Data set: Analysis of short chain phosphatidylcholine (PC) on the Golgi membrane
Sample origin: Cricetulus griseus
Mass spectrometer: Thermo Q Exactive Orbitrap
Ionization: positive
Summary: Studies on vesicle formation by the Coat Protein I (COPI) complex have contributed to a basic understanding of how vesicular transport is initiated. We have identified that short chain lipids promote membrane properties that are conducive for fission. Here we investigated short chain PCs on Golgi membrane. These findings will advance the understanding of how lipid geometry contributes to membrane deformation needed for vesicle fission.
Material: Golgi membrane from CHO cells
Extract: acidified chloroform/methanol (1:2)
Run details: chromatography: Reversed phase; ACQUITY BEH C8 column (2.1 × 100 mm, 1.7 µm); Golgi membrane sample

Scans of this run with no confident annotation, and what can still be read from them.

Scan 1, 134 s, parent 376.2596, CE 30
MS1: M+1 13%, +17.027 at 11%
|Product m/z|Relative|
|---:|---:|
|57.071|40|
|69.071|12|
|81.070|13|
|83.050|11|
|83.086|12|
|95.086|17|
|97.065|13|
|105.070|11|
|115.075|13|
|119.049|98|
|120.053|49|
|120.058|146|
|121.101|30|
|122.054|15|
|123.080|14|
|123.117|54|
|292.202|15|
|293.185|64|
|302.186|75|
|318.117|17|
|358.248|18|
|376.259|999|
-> [M+H]+ of C21H33N3O3; best candidate, uncertain: CC(C)(C)C(=O)Nc1cc(NC(=O)C(C)(C)C)cc(NC(=O)C(C)(C)C)c1. A better scan would help confirm this. Estimated probability 0.69.
Structure candidates for C21H33N3O3 [M+H]+, most likely first: CC(C)(C)C(=O)Nc1cc(NC(=O)C(C)(C)C)cc(NC(=O)C(C)(C)C)c1 (0.69); something else (0.31)
Peak formulas, by exact mass: m/z 57.071 C4H9+; m/z 69.071 C5H9+; m/z 81.070 C6H9+; m/z 83.050 C5H7O+; m/z 83.086 C6H11+; m/z 95.086 C7H11+; m/z 97.065 C6H9O+; m/z 105.070 C8H9+; m/z 115.075 C6H11O2+; m/z 119.049 C8H7O+; m/z 120.058 C8H8O+•; m/z 121.101 C9H13+; m/z 123.080 C8H11O+; m/z 292.202 C16H26N3O2+ (loss of C5H8O); m/z 376.259 C21H34N3O3+ precursor

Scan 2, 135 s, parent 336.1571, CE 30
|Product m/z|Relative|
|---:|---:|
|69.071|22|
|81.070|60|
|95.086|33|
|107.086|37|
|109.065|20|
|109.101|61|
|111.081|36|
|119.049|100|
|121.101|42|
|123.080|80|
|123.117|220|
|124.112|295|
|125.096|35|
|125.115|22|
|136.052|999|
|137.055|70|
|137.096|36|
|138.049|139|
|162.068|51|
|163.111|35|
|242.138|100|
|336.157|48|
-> Tentative composition C15H27ClNO5+. Estimated probability 0.50.
Structure candidates for C15H26ClNO5 [M+H]+, most likely first: CC1(C)CC(OC(=O)CCC(=O)O)CC(C)(C)N1OCCCl (in silico) (0.15); something else (0.85)
Peak formulas, by exact mass: m/z 81.070 C6H9+; m/z 109.101 C8H13+; m/z 119.049 C8H7O+; m/z 121.101 C9H13+; m/z 123.080 C8H11O+; m/z 124.112 C8H14N+; m/z 136.052 C5H11ClNO+; m/z 162.068 C7H13ClNO+; m/z 336.157 C15H27ClNO5+ precursor

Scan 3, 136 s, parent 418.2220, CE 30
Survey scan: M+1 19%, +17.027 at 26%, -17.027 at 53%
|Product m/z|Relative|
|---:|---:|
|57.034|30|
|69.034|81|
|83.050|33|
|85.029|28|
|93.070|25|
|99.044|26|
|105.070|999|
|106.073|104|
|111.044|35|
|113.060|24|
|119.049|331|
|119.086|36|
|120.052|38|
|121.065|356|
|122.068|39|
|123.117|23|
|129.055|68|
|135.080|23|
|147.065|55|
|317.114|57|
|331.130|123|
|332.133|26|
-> Likely formula C23H28O6 ([M+NH4]+, ion C23H32NO6+). Estimated probability 0.71.
Structure candidates for C23H28O6 [M+NH4]+, most likely first: Cc1ccc(C2OC(C(O)CO)C3OC(c4ccc(C)cc4)OC(C)C3O2)cc1 (in silico) (0.08); Cc1ccc(C2COC3COC(c4ccc(C)cc4)OC3C(C(O)CO)O2)cc1 (0.04); Cc1ccc(C2OC3COC(c4ccc(C)c(C)c4)OC3C(C(O)CO)O2)cc1 (0.04); something else (0.84)
Peak formulas, by exact mass: m/z 69.034 C4H5O+; m/z 105.070 C8H9+; m/z 119.049 C8H7O+; m/z 121.065 C8H9O+; m/z 129.055 C6H9O3+; m/z 147.065 C6H11O4+
